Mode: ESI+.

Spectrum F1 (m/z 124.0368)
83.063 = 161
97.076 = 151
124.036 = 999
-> Best ion formula, uncertain: C4H7NNaO2+. This scan alone may not settle the call. It comes off at 463 s.

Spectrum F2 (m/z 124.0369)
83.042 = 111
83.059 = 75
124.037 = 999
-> Best ion formula, uncertain: C4H7NNaO2+. This scan alone may not settle the call. It comes off at 464 s.

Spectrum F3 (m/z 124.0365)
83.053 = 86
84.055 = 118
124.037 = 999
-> Best ion formula, uncertain: C4H7NNaO2+. This scan alone may not settle the call. It comes off at 464 s.
